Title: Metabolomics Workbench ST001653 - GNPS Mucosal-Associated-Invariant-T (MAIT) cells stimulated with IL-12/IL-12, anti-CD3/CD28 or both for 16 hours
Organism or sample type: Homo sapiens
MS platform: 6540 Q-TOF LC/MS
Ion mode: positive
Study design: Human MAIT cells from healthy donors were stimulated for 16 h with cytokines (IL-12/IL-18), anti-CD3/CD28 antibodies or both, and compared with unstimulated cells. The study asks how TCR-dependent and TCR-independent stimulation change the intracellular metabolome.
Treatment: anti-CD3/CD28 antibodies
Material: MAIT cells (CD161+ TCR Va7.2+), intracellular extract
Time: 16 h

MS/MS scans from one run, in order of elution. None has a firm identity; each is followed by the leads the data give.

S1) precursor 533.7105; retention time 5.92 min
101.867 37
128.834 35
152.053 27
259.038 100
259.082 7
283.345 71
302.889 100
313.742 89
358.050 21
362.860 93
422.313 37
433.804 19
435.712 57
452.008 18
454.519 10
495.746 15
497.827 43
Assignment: Likely inorganic or metal-containing ion.

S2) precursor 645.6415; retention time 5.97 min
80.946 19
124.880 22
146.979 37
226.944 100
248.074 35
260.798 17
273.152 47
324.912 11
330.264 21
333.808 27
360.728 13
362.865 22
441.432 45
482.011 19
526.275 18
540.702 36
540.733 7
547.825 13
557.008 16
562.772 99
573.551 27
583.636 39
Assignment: Likely inorganic or metal-containing ion.

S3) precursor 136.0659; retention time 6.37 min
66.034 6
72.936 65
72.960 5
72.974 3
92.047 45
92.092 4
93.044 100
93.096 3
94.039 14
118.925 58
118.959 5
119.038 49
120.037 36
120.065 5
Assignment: No formula scored well. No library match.

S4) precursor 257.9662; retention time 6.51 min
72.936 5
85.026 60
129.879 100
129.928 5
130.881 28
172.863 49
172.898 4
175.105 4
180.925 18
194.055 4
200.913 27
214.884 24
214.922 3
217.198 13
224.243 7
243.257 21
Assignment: Likely inorganic or metal-containing ion.

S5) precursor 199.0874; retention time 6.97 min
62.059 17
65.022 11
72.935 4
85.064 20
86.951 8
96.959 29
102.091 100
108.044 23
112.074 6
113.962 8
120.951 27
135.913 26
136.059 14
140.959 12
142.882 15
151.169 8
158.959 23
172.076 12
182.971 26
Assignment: Mass differences fit HCN to 172.076. No formula scored well. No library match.

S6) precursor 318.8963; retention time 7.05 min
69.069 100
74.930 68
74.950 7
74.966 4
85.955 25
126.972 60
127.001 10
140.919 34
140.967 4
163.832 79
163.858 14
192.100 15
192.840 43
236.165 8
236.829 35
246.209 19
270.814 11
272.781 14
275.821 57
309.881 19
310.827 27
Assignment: Likely inorganic or metal-containing ion.

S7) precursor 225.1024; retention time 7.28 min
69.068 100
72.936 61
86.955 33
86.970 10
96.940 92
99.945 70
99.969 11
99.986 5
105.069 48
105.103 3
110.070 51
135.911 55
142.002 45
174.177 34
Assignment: No formula scored well. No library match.

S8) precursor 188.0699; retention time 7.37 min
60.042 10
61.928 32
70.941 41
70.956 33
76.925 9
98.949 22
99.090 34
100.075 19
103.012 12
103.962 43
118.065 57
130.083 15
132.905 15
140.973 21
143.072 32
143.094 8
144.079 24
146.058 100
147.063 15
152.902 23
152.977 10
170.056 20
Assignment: The ion is C11H10NO2+. Some main peaks are unassigned, so the spectrum may be mixed.

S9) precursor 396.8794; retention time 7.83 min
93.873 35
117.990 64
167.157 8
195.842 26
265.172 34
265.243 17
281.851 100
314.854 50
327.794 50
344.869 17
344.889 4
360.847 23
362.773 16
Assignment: Likely inorganic or metal-containing ion.

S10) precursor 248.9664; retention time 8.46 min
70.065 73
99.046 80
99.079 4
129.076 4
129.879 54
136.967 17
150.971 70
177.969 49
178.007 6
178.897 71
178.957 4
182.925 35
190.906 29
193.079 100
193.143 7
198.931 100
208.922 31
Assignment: Likely inorganic or metal-containing ion.

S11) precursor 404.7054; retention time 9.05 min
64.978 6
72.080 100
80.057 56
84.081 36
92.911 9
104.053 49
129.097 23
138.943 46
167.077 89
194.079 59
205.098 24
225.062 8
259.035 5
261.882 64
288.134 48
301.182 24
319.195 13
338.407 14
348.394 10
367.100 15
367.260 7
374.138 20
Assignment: No formula scored well. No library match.

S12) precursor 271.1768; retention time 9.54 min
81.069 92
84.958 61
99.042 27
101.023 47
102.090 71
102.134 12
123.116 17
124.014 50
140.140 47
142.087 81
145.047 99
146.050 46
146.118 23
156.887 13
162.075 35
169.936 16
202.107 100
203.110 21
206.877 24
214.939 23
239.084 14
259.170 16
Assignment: No formula scored well. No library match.

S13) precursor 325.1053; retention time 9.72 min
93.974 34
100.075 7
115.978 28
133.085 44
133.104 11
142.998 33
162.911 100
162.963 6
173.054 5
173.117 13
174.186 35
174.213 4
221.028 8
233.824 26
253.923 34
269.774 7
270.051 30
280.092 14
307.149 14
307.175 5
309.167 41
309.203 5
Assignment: No formula scored well. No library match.

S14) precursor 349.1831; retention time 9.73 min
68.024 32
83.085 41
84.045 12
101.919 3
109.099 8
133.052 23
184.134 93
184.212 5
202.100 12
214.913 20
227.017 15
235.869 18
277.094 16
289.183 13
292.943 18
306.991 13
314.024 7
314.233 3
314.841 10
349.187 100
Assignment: No formula scored well. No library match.

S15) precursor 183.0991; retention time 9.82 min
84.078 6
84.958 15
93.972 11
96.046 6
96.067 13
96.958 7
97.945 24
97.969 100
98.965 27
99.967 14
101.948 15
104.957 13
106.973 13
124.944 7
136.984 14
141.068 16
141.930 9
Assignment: Likely inorganic or metal-containing ion. This scan alone may not settle the call.

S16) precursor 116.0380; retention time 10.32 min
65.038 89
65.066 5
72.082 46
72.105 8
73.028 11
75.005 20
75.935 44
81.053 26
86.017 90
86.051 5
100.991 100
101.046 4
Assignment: No formula scored well. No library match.

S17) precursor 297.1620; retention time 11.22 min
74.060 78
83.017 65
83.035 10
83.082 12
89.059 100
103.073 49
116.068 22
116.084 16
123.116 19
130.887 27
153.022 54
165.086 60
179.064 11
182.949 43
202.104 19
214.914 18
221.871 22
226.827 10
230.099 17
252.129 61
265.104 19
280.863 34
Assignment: No formula scored well. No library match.

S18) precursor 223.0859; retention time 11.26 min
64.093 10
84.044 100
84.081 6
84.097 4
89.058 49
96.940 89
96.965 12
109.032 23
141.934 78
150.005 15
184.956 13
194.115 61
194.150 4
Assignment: No formula scored well. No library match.

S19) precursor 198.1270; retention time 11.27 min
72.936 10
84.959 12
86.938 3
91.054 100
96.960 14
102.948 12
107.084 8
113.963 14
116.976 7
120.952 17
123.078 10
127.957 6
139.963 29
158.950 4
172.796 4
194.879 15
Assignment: Ion formula probably C14H16N+. Some main peaks are unassigned, so the spectrum may be mixed.

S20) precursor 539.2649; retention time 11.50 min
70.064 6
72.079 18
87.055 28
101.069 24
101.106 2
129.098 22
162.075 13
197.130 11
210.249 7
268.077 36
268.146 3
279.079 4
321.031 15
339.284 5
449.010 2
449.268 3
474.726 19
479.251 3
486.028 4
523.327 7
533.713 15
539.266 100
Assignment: No formula scored well. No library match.

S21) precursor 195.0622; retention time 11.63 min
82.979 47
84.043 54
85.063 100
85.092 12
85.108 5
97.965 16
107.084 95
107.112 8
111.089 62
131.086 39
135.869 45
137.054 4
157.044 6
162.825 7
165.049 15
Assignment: No formula scored well. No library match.

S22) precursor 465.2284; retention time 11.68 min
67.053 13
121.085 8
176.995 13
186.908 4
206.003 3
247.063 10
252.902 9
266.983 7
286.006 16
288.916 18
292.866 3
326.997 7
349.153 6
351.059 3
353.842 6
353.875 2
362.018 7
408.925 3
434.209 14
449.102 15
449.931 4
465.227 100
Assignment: No formula scored well. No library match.
